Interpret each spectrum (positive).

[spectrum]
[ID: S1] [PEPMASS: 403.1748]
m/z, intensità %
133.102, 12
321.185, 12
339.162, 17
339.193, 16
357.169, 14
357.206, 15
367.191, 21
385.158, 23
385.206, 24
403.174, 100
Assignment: Ion formula C22H27O7+; adduct and structure open. This scan alone may not settle the call. tR 434 s.
Possible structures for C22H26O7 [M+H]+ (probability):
- C=CCOC(=O)C1C2C3(C)C(=O)OC2(C(O)C2OC23)C2CCC3(O)CC12CC3=C (5%)
- CC(C)C12OC1C1OC13C1(C)CCC4=C(COC4=O)C1CC(C)C31OC(=O)OC21 (3%)
- CC(=O)c1oc(O)c2c1C1CC3OC34C(O)C3(C(C)C)OC3C3OC34C1(C)CC2 (3%)
- none of these (89%)
Peaks:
- m/z 403.174 C22H27O7+ precursor
- m/z 357.169 C21H25O5+ loss of CH2O2
- m/z 133.102 C10H13+

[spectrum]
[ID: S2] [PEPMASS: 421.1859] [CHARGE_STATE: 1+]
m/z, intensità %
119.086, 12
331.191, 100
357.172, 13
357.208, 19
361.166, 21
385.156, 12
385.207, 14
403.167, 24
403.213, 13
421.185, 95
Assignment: Likely formula C22H28O8 ([M+H]+, ion C22H29O8+). tR 435 s.
Peaks:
- m/z 421.185 C22H29O8+ precursor
- m/z 361.166 C20H25O6+ loss of C2H4O2
- m/z 331.191 C20H27O4+ loss of C2H2O4
- m/z 119.086 C9H11+

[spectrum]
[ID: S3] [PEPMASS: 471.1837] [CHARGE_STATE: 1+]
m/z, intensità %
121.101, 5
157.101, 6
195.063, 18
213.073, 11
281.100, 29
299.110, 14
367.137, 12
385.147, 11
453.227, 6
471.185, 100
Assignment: [M+Na]+ of C20H32O11; best candidate, uncertain: CC(O)CC(=O)OC(C)CC(=O)OC(C)CC(=O)OC(C)CC(=O)OC(C)CC(=O)O. This scan alone may not settle the call. tR 437 s.
Possible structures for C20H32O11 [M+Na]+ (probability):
- CC(O)CC(=O)OC(C)CC(=O)OC(C)CC(=O)OC(C)CC(=O)OC(C)CC(=O)O (68%)
- none of these (32%)
Peaks:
- m/z 471.185 C20H32NaO11+ precursor
- m/z 385.147 C16H26NaO9+ loss of C4H6O2
- m/z 367.137 C16H24NaO8+
- m/z 299.110 C12H20NaO7+
- m/z 281.100 C12H18NaO6+
- m/z 213.073 C8H14NaO5+
- m/z 195.063 C8H12NaO4+
- m/z 157.101 C12H13+
- m/z 121.101 C9H13+

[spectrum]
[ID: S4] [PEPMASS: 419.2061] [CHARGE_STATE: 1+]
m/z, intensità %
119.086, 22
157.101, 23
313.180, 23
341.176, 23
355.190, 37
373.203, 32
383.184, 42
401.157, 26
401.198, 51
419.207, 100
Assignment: Likely formula C23H30O7 ([M+H]+, ion C23H31O7+). tR 439 s.
Peaks:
- m/z 419.207 C23H31O7+ precursor
- m/z 373.203 C22H29O5+ loss of CH2O2
- m/z 355.190 C22H27O4+ loss of CH2O2 + H2O
- m/z 341.176 C21H25O4+ loss of C2H6O3
- m/z 313.180 C20H25O3+
- m/z 157.101 C12H13+
- m/z 119.086 C9H11+

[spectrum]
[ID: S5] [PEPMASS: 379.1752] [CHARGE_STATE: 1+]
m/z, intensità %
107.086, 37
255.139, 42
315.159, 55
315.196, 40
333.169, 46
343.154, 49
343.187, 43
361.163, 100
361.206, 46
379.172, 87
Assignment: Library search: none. No confident formula. Precursor loses 2 H2O to 343.154, CH2O2 to 333.169, CH2O2 + H2O to 315.159. Fragments with one fitting formula: 107.086 C8H11+. tR 439 s.

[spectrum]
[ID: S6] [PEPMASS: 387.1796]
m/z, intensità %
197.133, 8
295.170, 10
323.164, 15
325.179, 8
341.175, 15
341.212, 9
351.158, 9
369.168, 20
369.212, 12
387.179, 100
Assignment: Ion formula C22H27O6+; adduct and structure open. This scan alone may not settle the call. tR 440 s.
Peaks:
- m/z 387.179 C22H27O6+ precursor
- m/z 351.158 C22H23O4+ loss of 2 H2O
- m/z 341.175 C21H25O4+ loss of CH2O2
- m/z 325.179 C21H25O3+ loss of CH2O3
- m/z 323.164 C21H23O3+ loss of CH2O2 + H2O
- m/z 295.170 C20H23O2+ loss of C2H4O4
- m/z 197.133 C15H17+

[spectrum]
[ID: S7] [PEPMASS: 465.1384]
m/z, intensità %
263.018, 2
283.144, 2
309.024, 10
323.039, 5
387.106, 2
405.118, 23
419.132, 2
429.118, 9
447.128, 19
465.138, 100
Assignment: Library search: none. Ranked ion formulas (unconfirmed): C16H26N4O10P+, score 0.34; C21H20F3N4O5+, score 0.21. Precursor loses H2O to 447.128, 2 H2O to 429.118, CH2O2 to 419.132, C2H4O2 to 405.118. tR 442 s.

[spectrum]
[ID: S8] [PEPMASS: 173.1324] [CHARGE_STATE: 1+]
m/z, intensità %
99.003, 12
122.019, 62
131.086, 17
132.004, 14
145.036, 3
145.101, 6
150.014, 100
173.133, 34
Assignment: Ion formula C13H17+; adduct and structure open. This scan alone may not settle the call. Much of the strong signal is not assigned to this ion. tR 445 s.

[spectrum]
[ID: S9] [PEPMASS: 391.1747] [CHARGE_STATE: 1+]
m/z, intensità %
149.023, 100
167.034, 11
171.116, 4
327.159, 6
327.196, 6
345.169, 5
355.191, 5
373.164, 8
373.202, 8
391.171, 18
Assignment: Likely formula C21H26O7 ([M+H]+, ion C21H27O7+). tR 446 s.
Peaks:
- m/z 391.171 C21H27O7+ precursor
- m/z 373.164 C21H25O6+ loss of H2O
- m/z 345.169 C20H25O5+ loss of CH2O2
- m/z 327.159 C20H23O4+ loss of CH2O2 + H2O
- m/z 171.116 C13H15+
- m/z 167.034 C8H7O4+
- m/z 149.023 C8H5O3+

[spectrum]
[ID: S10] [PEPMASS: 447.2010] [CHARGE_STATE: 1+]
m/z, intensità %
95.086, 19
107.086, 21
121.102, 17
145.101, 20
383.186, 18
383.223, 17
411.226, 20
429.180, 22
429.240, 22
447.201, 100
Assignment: Best ion formula, uncertain: C24H31O8+. tR 446 s.
Peaks:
- m/z 447.201 C24H31O8+ precursor
- m/z 383.186 C23H27O5+ loss of CH2O2 + H2O
- m/z 145.101 C11H13+
- m/z 121.102 C9H13+
- m/z 107.086 C8H11+
- m/z 95.086 C7H11+

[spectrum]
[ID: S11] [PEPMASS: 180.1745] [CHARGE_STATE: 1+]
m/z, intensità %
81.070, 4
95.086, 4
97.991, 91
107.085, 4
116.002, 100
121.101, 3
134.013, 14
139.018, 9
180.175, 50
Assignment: Ion formula C12H22N+; adduct and structure open. This scan alone may not settle the call. Much of the strong signal is not assigned to this ion. tR 447 s.

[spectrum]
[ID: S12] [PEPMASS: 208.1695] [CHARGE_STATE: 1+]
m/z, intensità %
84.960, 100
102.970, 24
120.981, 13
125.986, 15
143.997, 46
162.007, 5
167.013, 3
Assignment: Best ion formula, uncertain: C13H22NO+. This scan alone may not settle the call. Much of the strong signal is not assigned to this ion. tR 447 s.

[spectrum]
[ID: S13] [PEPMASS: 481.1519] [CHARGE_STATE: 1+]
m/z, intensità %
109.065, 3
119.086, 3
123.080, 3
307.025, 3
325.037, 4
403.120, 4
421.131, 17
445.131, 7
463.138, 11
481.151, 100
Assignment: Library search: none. No confident formula. Precursor loses 2 H2O to 445.131, C2H4O2 to 421.131. Fragments with one fitting formula: 123.080 C8H11O+, 119.086 C9H11+. tR 449 s.

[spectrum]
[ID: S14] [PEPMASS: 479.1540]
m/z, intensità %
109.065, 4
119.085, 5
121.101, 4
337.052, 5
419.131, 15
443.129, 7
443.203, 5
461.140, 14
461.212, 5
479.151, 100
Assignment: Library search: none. No confident formula. Precursor loses C2H4O2 to 419.131. Fragments with one fitting formula: 121.101 C9H13+, 119.085 C9H11+. tR 449 s.

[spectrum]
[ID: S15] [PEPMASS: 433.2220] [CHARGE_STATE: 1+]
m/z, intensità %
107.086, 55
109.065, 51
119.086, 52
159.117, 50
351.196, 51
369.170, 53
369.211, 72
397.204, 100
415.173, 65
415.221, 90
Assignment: Ion formula C24H33O7+; adduct and structure open. tR 452 s.
Peaks:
- m/z 369.170 C22H25O5+ loss of C2H8O2
- m/z 351.196 C23H27O3+ loss of CH6O4
- m/z 159.117 C12H15+
- m/z 119.086 C9H11+
- m/z 109.065 C7H9O+
- m/z 107.086 C8H11+

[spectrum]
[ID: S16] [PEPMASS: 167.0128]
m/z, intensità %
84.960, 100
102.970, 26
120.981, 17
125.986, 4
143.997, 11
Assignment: Reads as inorganic or metal-containing ion. tR 454 s.

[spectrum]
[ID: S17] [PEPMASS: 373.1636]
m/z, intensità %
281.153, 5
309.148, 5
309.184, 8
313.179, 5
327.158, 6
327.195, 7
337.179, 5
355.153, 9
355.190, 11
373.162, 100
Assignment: Best ion formula, uncertain: C19H26NaO6+. Another ion of the same compound would help confirm this. tR 456 s.
Peaks:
- m/z 373.162 C19H26NaO6+ precursor
- m/z 355.153 C19H24NaO5+ loss of H2O
- m/z 327.158 C18H24NaO4+ loss of CH2O2
- m/z 309.148 C18H22NaO3+ loss of CH2O2 + H2O
- m/z 281.153 C19H21O2+ loss of H5NaO4

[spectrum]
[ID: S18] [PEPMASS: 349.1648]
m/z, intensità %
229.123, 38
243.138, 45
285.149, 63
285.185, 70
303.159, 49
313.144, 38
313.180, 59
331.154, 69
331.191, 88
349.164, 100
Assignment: Likely formula C19H24O6 ([M+H]+, ion C19H25O6+). tR 463 s.
Peaks:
- m/z 349.164 C19H25O6+ precursor
- m/z 331.154 C19H23O5+ loss of H2O
- m/z 313.144 C19H21O4+ loss of 2 H2O
- m/z 303.159 C18H23O4+ loss of CH2O2
- m/z 285.149 C18H21O3+ loss of CH2O2 + H2O
- m/z 243.138 C16H19O2+
- m/z 229.123 C15H17O2+

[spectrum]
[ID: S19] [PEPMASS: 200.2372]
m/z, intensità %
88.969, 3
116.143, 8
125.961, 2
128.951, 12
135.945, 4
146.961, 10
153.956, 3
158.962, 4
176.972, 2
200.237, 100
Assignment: Best ion formula, uncertain: C13H30N+. This spectrum alone may not be enough to confirm it. tR 467 s.

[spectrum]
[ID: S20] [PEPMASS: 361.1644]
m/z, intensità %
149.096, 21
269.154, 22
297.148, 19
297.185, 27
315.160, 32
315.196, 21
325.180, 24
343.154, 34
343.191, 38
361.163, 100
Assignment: Likely formula C20H24O6 ([M+H]+, ion C20H25O6+). tR 469 s.
Peaks:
- m/z 361.163 C20H25O6+ precursor
- m/z 343.154 C20H23O5+ loss of H2O
- m/z 315.160 C19H23O4+ loss of CH2O2
- m/z 297.148 C19H21O3+ loss of CH2O2 + H2O
- m/z 269.154 C18H21O2+ loss of C2H4O4
- m/z 149.096 C10H13O+

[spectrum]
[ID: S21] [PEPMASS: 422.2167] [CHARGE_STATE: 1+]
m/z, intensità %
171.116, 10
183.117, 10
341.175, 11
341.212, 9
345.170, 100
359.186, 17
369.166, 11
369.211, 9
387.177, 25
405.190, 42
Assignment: Likely formula C22H28O7 ([M+NH4]+, ion C22H32NO7+). tR 469 s.
Peaks:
- m/z 405.190 C22H29O7+ loss of NH3
- m/z 359.186 C21H27O5+ loss of CH5NO2
- m/z 345.170 C20H25O5+ loss of C2H7NO2
- m/z 341.175 C21H25O4+ loss of CH7NO3
- m/z 183.117 C14H15+
- m/z 171.116 C13H15+

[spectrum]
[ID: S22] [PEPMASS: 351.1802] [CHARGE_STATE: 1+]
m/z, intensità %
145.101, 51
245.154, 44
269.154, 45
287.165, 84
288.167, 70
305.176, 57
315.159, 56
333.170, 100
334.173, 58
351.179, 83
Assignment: Likely formula C19H26O6 ([M+H]+, ion C19H27O6+). tR 471 s.
Peaks:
- m/z 351.179 C19H27O6+ precursor
- m/z 333.170 C19H25O5+ loss of H2O
- m/z 315.159 C19H23O4+ loss of 2 H2O
- m/z 305.176 C18H25O4+ loss of CH2O2
- m/z 287.165 C18H23O3+ loss of CH2O2 + H2O
- m/z 269.154 C18H21O2+ loss of CH6O4
- m/z 245.154 C16H21O2+
- m/z 145.101 C11H13+

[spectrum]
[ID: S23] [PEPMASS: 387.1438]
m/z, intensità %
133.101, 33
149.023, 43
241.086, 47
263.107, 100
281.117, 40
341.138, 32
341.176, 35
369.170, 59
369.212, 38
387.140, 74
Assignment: Best ion formula, uncertain: C19H24NaO7+. Another ion of the same compound would help confirm this. tR 475 s.
Peaks:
- m/z 387.140 C19H24NaO7+ precursor
- m/z 281.117 C18H17O3+
- m/z 263.107 C18H15O2+
- m/z 241.086 C15H13O3+
- m/z 149.023 C8H5O3+
- m/z 133.101 C10H13+

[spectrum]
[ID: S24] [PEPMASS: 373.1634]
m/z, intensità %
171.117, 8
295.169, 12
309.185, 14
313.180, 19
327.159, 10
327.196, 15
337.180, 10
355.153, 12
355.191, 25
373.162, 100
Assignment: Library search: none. No confident formula. Precursor loses H2O to 355.153. Fragments with one fitting formula: 171.117 C13H15+. tR 482 s.

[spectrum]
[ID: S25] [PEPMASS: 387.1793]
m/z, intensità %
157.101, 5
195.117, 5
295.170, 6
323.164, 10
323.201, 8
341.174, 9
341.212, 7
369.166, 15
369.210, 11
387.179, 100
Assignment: Ion formula C22H27O6+; adduct and structure open. This scan alone may not settle the call. tR 484 s.
Peaks:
- m/z 387.179 C22H27O6+ precursor
- m/z 341.174 C21H25O4+ loss of CH2O2
- m/z 323.164 C21H23O3+ loss of CH2O2 + H2O
- m/z 295.170 C20H23O2+ loss of C2H4O4
- m/z 195.117 C15H15+
- m/z 157.101 C12H13+

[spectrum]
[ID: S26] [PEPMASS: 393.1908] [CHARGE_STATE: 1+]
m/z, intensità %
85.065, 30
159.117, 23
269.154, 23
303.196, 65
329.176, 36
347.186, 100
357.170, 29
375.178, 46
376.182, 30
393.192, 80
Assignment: Likely formula C21H28O7 ([M+H]+, ion C21H29O7+). tR 490 s.
Peaks:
- m/z 393.192 C21H29O7+ precursor
- m/z 357.170 C21H25O5+ loss of 2 H2O
- m/z 347.186 C20H27O5+ loss of CH2O2
- m/z 329.176 C20H25O4+ loss of CH2O2 + H2O
- m/z 303.196 C19H27O3+ loss of C2H2O4
- m/z 269.154 C18H21O2+
- m/z 159.117 C12H15+
- m/z 85.065 C5H9O+

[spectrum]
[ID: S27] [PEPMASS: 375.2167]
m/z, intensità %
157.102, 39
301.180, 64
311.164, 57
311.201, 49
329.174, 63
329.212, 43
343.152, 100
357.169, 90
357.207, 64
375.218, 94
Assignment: Ion formula C22H31O5+; adduct and structure open. This scan alone may not settle the call. tR 495 s.
Peaks:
- m/z 375.218 C22H31O5+ precursor
- m/z 357.207 C22H29O4+ loss of H2O
- m/z 329.212 C21H29O3+ loss of CH2O2
- m/z 329.174 C20H25O4+ loss of C2H6O
- m/z 311.201 C21H27O2+ loss of CH2O2 + H2O
- m/z 311.164 C20H23O3+ loss of C2H8O2
- m/z 301.180 C19H25O3+ loss of C3H6O2
- m/z 157.102 C12H13+

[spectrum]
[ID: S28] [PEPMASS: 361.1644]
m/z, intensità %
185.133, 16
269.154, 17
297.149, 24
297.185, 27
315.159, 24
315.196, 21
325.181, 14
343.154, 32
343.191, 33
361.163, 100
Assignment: Likely formula C20H24O6 ([M+H]+, ion C20H25O6+). tR 504 s.
Peaks:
- m/z 361.163 C20H25O6+ precursor
- m/z 343.154 C20H23O5+ loss of H2O
- m/z 315.159 C19H23O4+ loss of CH2O2
- m/z 297.149 C19H21O3+ loss of CH2O2 + H2O
- m/z 269.154 C18H21O2+ loss of C2H4O4
- m/z 185.133 C14H17+

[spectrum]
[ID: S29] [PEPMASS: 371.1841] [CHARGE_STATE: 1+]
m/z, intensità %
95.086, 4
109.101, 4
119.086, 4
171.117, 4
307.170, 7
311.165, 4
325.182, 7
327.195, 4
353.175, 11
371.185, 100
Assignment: Likely formula C20H28O5 ([M+Na]+, ion C20H28NaO5+). Another ion of the same compound would help confirm this. tR 505 s.
Peaks:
- m/z 371.185 C20H28NaO5+ precursor
- m/z 311.165 C20H23O3+ loss of H5NaO2
- m/z 171.117 C13H15+
- m/z 119.086 C9H11+
- m/z 109.101 C8H13+
- m/z 95.086 C7H11+

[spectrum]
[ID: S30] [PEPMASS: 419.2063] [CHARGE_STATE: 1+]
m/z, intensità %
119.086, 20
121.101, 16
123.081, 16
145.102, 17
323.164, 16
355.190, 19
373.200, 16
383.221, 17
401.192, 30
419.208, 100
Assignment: Best ion formula, uncertain: C23H31O7+. tR 509 s.
Peaks:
- m/z 419.208 C23H31O7+ precursor
- m/z 373.200 C22H29O5+ loss of CH2O2
- m/z 355.190 C22H27O4+ loss of CH2O2 + H2O
- m/z 323.164 C21H23O3+ loss of C2H8O4
- m/z 145.102 C11H13+
- m/z 123.081 C8H11O+
- m/z 121.101 C9H13+
- m/z 119.086 C9H11+

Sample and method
Source given for the study: environmental samples
Acquired on: Q Exactive
Extract: solid phase extraction (PPL), methanol
Method: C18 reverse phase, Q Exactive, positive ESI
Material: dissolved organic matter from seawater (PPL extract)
Title: Lab ETNP 2017 and 2018
Keywords: DOM, marine metabolomes
